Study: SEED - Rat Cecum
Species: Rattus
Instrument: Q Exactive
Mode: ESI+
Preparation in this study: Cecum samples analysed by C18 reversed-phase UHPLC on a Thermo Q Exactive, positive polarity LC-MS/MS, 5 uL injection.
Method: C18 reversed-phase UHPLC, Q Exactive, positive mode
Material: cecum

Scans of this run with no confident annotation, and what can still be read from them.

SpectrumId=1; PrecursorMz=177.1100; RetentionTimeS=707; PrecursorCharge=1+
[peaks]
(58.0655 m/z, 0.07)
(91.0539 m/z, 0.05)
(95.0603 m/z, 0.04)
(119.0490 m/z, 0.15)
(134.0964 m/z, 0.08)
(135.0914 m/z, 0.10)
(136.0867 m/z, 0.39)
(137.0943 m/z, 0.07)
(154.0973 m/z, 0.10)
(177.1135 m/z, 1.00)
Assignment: Low-mass fragments fit 95.0603 C5H7N2+, 58.0655 C3H8N+. No formula scored well. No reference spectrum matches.

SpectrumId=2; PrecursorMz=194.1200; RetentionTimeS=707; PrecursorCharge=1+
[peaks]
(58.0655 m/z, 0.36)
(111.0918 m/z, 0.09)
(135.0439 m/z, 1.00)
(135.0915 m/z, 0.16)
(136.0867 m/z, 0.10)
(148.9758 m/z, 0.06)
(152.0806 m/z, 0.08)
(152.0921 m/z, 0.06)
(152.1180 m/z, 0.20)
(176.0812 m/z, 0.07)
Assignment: Low-mass fragments fit 58.0655 C3H8N+. No formula scored well. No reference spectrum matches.

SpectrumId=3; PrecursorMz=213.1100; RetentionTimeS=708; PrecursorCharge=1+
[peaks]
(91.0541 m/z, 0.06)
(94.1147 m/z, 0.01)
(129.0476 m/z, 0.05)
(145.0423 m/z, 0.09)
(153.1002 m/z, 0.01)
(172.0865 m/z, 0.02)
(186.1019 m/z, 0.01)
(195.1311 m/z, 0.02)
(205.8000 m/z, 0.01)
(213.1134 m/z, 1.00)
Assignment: No formula scored well. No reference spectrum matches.

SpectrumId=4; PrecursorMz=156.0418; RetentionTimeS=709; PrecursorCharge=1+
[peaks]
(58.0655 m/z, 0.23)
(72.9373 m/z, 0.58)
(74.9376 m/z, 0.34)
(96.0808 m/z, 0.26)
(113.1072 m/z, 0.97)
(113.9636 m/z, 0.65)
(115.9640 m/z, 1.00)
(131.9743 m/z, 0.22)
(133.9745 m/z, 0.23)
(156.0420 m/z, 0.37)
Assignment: Likely inorganic or metal-containing ion. A better scan would help confirm this. (p = 0.78)

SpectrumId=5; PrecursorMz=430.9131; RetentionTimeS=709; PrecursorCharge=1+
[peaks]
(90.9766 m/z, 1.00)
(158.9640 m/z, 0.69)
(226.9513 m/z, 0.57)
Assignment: Probably not a sample metabolite as such: salt cluster ion, C6H6O12Na7+. (p = 0.84)

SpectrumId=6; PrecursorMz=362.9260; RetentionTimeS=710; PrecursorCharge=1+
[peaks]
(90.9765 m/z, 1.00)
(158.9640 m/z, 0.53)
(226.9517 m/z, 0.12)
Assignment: Probably not a sample metabolite as such: salt cluster ion, C5H5O10Na6+. (p = 0.94)

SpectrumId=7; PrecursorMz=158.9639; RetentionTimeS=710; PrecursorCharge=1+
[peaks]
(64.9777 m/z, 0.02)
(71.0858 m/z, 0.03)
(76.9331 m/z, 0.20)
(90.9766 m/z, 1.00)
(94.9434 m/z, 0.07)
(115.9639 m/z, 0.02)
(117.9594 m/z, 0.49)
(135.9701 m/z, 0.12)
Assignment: Likely inorganic or metal-containing ion. (p = 0.80)

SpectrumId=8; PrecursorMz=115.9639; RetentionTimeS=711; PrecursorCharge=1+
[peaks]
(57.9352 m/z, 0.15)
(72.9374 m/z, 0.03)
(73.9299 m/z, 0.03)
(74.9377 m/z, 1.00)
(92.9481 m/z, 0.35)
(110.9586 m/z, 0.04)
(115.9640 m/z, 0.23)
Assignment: Likely inorganic or metal-containing ion. (p = 0.80)

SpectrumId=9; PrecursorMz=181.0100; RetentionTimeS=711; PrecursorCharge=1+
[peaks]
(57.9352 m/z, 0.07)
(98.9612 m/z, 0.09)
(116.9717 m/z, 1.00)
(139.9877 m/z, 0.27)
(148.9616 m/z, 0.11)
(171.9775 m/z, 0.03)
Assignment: Likely inorganic or metal-containing ion. (p = 0.80)

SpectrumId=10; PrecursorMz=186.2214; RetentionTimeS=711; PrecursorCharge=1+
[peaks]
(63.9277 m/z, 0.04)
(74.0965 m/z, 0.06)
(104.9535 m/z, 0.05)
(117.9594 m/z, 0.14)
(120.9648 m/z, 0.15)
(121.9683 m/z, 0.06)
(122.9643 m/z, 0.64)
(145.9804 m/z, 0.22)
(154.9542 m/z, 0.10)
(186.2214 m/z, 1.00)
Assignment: Best ion formula, uncertain: C12H28N+.

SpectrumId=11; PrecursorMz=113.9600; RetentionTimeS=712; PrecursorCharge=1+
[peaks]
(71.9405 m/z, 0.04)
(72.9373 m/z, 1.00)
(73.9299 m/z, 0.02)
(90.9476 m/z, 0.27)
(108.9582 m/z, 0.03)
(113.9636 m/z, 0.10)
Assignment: Likely inorganic or metal-containing ion. (p = 0.80)

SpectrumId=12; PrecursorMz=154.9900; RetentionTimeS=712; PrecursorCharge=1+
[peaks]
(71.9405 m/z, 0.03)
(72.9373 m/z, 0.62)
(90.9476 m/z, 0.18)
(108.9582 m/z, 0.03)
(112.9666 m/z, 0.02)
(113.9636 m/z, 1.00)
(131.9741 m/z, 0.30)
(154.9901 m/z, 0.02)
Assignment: Likely inorganic or metal-containing ion. (p = 0.80)

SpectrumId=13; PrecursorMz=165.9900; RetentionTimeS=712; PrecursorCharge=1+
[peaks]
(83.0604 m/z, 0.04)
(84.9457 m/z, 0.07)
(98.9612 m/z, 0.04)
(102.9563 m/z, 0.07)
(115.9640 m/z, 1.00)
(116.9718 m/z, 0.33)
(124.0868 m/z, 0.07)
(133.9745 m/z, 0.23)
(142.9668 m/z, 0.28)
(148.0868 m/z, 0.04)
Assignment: Likely inorganic or metal-containing ion. (p = 0.80)

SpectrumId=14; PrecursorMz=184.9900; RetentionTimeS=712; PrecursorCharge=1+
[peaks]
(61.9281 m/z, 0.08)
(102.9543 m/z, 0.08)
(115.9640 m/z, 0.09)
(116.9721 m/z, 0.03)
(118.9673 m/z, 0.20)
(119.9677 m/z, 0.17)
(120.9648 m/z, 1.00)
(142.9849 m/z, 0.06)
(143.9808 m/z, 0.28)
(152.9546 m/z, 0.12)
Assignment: Likely inorganic or metal-containing ion. (p = 0.80)

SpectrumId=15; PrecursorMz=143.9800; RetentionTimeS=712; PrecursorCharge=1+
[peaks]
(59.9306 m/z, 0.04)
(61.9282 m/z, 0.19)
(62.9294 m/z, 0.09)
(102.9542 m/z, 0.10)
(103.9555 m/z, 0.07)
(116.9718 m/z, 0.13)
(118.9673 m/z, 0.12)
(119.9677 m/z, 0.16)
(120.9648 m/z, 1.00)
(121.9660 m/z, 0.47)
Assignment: Likely inorganic or metal-containing ion. (p = 0.80)
